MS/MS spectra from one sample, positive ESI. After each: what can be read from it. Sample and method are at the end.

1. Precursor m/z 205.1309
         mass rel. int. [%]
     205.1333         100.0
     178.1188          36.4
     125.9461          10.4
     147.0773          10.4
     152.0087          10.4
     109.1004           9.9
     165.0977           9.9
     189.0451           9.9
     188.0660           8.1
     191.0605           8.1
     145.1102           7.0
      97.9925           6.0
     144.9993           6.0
Neutral losses: HCN to 178.1188, C2H4O2 to 145.1102. Formula: undetermined. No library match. Elutes at 3.7 min.

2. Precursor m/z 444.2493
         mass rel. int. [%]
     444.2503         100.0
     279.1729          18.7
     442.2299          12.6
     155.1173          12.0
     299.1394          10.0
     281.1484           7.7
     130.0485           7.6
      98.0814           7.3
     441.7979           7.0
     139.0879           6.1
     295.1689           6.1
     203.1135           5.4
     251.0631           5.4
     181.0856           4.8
Tentative composition C24H34N3O5+. This scan alone may not settle the call. Elutes at 3.3 min.

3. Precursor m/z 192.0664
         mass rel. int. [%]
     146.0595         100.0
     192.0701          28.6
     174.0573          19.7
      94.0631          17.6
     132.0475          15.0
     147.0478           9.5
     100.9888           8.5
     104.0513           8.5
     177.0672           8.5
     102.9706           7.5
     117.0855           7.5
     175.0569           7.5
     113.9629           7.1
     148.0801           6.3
Likely formula C10H9NO3 ([M+H]+, ion C10H10NO3+). Estimated probability 0.83. Elutes at 3.6 min.
Structure candidates for C10H9NO3 [M+H]+, most likely first: (2-oxo-2,3-dihydro-1H-indol-3-yl)acetic acid, O=C(O)CC1C(O)=Nc2ccccc21 (0.10); none of these (0.90)

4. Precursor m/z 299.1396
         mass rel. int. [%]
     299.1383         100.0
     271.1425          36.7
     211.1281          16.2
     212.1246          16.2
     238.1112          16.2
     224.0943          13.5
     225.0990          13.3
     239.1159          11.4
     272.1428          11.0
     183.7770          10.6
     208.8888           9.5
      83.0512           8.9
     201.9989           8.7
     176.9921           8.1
Tentative composition C17H19N2O3+. Elutes at 3.4 min.

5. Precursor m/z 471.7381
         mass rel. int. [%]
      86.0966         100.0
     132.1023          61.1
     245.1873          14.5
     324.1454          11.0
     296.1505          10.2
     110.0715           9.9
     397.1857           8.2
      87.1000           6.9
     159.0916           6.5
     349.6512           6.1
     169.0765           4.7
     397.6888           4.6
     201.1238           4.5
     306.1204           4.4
Small ions: 132.1023 C6H14NO2+, 110.0715 C5H8N3+, 86.0966 C5H12N+. Formula: undetermined. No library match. Elutes at 3.5 min.

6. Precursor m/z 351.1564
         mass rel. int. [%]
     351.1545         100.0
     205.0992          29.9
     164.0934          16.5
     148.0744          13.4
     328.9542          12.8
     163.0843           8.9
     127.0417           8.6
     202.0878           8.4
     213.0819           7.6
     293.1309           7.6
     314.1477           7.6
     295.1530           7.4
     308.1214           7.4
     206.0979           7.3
Neutral losses: C6H10O4 to 205.0992. Tentative composition C17H23N2O6+. This scan alone may not settle the call. Elutes at 3.7 min.

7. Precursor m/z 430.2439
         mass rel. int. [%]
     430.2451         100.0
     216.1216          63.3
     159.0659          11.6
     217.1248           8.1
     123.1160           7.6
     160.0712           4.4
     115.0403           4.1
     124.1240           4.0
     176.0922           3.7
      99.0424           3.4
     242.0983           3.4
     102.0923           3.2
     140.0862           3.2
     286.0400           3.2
Tentative composition C21H36NO8+. This scan alone may not settle the call. Elutes at 3.4 min.

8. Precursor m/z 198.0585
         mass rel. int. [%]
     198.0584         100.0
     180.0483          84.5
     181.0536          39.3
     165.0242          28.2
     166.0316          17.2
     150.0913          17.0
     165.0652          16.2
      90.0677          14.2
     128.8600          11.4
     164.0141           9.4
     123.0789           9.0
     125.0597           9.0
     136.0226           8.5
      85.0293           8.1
Neutral losses: H2O to 180.0483, CH4O to 166.0316. Tentative composition C9H12NO2S+. The call may need more than this one scan. Estimated probability 0.84. Elutes at 3.5 min.

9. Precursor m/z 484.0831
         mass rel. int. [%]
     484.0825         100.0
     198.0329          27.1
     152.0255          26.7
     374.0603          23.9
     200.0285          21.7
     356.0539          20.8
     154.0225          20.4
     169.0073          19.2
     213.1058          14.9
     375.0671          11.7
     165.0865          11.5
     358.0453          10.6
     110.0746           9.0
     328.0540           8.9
Tentative composition C21H23ClNO8S+. Estimated probability 0.58. Elutes at 3.6 min.

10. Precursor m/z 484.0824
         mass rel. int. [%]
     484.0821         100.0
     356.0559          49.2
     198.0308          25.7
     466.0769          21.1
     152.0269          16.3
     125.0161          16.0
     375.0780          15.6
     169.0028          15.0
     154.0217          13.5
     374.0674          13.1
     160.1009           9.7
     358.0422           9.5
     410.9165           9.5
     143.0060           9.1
Tentative composition C21H23ClNO8S+. Elutes at 3.6 min.

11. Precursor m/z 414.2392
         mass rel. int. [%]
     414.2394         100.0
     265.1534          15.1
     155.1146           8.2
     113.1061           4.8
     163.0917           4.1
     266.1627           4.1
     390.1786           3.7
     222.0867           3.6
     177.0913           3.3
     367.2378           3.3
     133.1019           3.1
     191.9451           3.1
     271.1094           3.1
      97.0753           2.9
Tentative composition C23H32N3O4+. This scan alone may not settle the call. Elutes at 3.6 min.

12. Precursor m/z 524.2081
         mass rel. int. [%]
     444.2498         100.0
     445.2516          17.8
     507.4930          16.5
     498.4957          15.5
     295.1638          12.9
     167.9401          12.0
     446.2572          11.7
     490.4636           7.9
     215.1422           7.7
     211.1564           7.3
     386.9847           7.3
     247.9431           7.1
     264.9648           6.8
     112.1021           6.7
Neutral losses: SO3 to 444.2498. Likely formula C24H33N3O8S ([M+H]+, ion C24H34N3O8S+). This scan alone may not settle the call. Estimated probability 0.79. Elutes at 3.4 min.
Structure candidates for C24H33N3O8S [M+H]+, most likely first: COc1cccc(OS(=O)(=O)O)c1OCC(O)CN1CCN(CC(=O)Nc2c(C)cccc2C)CC1 (0.06); COc1cc(OS(=O)(=O)O)ccc1OCC(O)CN1CCN(CC(=O)Nc2c(C)cccc2C)CC1 (0.05); COc1ccc(OS(=O)(=O)O)cc1OCC(O)CN1CCN(CC(=O)Nc2c(C)cccc2C)CC1 (0.04); none of these (0.85)

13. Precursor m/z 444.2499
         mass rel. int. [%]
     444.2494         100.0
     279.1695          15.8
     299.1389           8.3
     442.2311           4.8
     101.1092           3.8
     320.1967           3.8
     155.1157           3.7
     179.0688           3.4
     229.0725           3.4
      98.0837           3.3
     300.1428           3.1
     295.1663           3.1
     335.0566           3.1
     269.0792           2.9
Ion formula C24H34N3O5+; adduct and structure open. This scan alone may not settle the call. Elutes at 3.3 min.

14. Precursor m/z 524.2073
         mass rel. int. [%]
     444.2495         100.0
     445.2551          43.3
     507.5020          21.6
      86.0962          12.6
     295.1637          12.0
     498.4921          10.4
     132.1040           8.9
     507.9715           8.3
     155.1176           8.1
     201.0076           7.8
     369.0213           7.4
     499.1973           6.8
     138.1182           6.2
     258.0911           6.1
Neutral losses: SO3 to 444.2495. Tentatively COc1cccc(OS(=O)(=O)O)c1OCC(O)CN1CCN(CC(=O)Nc2c(C)cccc2C)CC1 or a related isomer (C24H33N3O8S, [M+H]+). This scan alone may not settle the call. Estimated probability 0.51. Elutes at 3.4 min.
Structure candidates for C24H33N3O8S [M+H]+, most likely first: COc1cccc(OS(=O)(=O)O)c1OCC(O)CN1CCN(CC(=O)Nc2c(C)cccc2C)CC1 (0.07); COc1cc(OS(=O)(=O)O)ccc1OCC(O)CN1CCN(CC(=O)Nc2c(C)cccc2C)CC1 (0.05); COc1ccc(OS(=O)(=O)O)cc1OCC(O)CN1CCN(CC(=O)Nc2c(C)cccc2C)CC1 (0.04); none of these (0.84)

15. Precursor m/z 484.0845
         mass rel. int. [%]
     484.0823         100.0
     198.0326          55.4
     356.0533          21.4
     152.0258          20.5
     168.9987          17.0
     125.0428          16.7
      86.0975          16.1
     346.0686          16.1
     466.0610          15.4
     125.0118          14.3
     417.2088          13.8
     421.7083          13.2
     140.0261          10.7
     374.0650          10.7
[M+H]+ of C21H22ClNO8S; probably O=C(O)C1OC(OC(=O)C(c2ccccc2Cl)N2CCc3sccc3C2)C(O)C(O)C1O or a near isomer. Estimated probability 0.72. Elutes at 3.6 min.
Structure candidates for C21H22ClNO8S [M+H]+, most likely first: O=C(O)C1OC(OC(=O)C(c2ccccc2Cl)N2CCc3sccc3C2)C(O)C(O)C1O (0.72); none of these (0.28)

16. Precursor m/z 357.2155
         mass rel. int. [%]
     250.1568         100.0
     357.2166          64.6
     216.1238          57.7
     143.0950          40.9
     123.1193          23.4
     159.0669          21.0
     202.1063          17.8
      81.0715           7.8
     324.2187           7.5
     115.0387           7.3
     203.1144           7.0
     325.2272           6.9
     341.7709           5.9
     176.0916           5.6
Small ions: 115.0387 C5H7O3+. Formula: undetermined. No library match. Elutes at 3.5 min.

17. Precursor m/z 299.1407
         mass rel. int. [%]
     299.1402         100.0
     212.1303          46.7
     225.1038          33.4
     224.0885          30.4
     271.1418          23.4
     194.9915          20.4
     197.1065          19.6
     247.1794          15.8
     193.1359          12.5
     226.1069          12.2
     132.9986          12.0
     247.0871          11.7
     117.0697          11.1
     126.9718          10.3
Tentative composition C17H19N2O3+. This scan alone may not settle the call. Elutes at 3.4 min.

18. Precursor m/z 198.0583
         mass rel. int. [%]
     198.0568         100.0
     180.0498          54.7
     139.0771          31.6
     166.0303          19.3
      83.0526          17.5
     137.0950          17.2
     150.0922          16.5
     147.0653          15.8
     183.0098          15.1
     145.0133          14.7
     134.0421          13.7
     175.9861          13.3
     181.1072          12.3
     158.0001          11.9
Neutral losses: CH2O2 + H2O to 134.0421. Formula: undetermined. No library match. Elutes at 3.5 min.

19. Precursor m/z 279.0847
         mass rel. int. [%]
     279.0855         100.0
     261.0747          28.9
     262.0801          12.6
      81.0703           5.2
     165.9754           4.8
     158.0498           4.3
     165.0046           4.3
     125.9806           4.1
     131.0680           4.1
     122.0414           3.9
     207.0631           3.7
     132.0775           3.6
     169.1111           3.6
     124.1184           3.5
Neutral losses: H2O to 261.0747. Tentative composition C12H16NaO6+. Elutes at 3.3 min.

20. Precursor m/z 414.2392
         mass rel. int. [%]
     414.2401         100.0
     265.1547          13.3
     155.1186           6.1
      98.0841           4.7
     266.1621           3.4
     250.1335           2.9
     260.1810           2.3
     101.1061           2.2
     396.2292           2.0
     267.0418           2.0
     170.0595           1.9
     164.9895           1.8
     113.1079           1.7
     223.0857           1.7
Neutral losses: H2O to 396.2292. Likely formula C23H31N3O4 ([M+H]+, ion C23H32N3O4+). Estimated probability 0.74. Elutes at 3.6 min.
Structure candidates for C23H31N3O4 [M+H]+, most likely first: Cc1cccc(C)c1NC(=O)CN1CCN(CC(O)COc2ccccc2O)CC1 (0.14); Cc1cccc(C)c1NC(=O)CN1CCN(CC(O)COc2cccc(O)c2)CC1 (in silico) (0.04); Cc1cccc(C)c1NC(=O)CN1CCN(CC(O)COc2ccc(O)cc2)CC1 (in silico) (0.03); Cc1ccc(NC(=O)CN2CCN(CC(O)COc3ccccc3O)CC2)c(C)c1 (in silico) (0.03); none of these (0.76)

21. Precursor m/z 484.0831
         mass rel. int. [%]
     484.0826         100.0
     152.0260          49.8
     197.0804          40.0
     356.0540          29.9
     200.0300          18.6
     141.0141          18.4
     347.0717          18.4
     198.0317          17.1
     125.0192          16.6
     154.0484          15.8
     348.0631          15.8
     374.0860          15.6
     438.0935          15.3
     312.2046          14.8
[M+H]+ of C21H22ClNO8S; probably O=C(O)C1OC(OC(=O)C(c2ccccc2Cl)N2CCc3sccc3C2)C(O)C(O)C1O or a near isomer. Class: Organooxygen compounds. Estimated probability 0.80. Elutes at 3.6 min.
Structure candidates for C21H22ClNO8S [M+H]+, most likely first: O=C(O)C1OC(OC(=O)C(c2ccccc2Cl)N2CCc3sccc3C2)C(O)C(O)C1O (0.80); none of these (0.20)

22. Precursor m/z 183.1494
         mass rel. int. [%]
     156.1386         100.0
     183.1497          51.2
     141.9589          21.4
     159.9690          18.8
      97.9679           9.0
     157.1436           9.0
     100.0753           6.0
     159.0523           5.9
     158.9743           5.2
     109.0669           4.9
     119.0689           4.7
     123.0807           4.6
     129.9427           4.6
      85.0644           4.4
Neutral losses: HCN to 156.1386. Likely formula C10H18N2O ([M+H]+, ion C10H19N2O+). This scan alone may not settle the call. Estimated probability 0.86. Elutes at 3.8 min.

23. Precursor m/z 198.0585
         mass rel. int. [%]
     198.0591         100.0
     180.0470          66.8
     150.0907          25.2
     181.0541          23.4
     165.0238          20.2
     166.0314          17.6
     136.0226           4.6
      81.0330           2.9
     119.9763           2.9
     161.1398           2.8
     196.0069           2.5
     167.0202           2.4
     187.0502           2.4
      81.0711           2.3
Neutral losses: H2O to 180.0470, CH4O to 166.0314. Tentative composition C9H12NO2S+. The call may need more than this one scan. Estimated probability 0.84. Elutes at 3.5 min.

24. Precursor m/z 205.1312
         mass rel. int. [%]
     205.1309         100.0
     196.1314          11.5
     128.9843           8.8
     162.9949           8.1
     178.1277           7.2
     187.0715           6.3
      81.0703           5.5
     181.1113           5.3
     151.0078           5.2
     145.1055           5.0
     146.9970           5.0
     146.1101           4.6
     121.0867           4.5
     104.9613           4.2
Ion formula C10H18N2NaO+; adduct and structure open. This scan alone may not settle the call. Elutes at 3.8 min.

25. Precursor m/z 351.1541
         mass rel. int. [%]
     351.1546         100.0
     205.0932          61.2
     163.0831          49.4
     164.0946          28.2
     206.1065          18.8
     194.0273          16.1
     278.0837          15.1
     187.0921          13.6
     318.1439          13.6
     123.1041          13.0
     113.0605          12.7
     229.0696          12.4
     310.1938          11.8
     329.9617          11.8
Tentative composition C17H23N2O6+. This scan alone may not settle the call. Elutes at 3.7 min.

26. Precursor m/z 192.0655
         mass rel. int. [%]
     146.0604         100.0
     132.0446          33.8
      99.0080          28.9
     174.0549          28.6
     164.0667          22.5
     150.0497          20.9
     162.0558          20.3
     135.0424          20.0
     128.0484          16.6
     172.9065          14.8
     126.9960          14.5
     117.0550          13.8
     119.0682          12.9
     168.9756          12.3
Neutral losses: H2O to 174.0549, CH2O to 162.0558, CH2O2 to 146.0604, C2H4O2 to 132.0446. Ion formula C10H10NO3+; adduct and structure open. Elutes at 3.6 min.

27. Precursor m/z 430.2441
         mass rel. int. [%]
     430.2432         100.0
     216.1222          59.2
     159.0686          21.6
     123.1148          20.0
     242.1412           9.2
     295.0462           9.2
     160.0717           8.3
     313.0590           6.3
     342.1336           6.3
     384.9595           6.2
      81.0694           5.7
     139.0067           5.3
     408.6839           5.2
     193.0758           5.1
Tentative composition C21H36NO8+. Elutes at 3.3 min.

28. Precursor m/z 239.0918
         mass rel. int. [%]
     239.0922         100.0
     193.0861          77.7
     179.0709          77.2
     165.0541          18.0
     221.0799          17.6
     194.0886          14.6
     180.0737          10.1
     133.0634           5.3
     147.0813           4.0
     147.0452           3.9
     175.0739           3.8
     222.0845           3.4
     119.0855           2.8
Neutral losses: CH2O2 to 193.0861, C2H4O2 to 179.0709. Likely formula C12H14O5 ([M+H]+, ion C12H15O5+). This scan alone may not settle the call. Estimated probability 0.91. Elutes at 3.3 min.
Structure candidates for C12H14O5 [M+H]+, most likely first: 3-carboxy-4-methyl-5-propylene-2-furanpropanoic acid, CC=Cc1oc(CCC(=O)O)c(C(=O)O)c1C (0.32); 3,4-dimethyl-5-carboxyethyl-2-furanacrylic acid, Cc1c(C=CC(=O)O)oc(CCC(=O)O)c1C (0.13); CC1=CC(=O)C(CC(=O)O)(CC(=O)O)C(C)=C1 (0.03); CC1=CC=C(C)C(CC(=O)O)(CC(=O)O)C1=O (0.03); none of these (0.49)

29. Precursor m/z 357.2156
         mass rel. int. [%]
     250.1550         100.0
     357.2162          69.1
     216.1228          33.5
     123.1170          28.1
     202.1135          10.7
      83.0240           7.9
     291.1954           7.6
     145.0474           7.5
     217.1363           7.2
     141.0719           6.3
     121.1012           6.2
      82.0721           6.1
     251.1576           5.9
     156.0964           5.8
Small ions: 123.1170 C9H15+, 121.1012 C9H13+, 83.0240 C3H3N2O+. Formula: undetermined. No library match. Elutes at 3.5 min.

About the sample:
Organism: Homo sapiens
MS platform: maXis 4G
Preparation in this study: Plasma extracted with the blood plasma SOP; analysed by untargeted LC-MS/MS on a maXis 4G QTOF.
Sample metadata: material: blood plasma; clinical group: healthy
Data set: Nobel twin study blood plasma
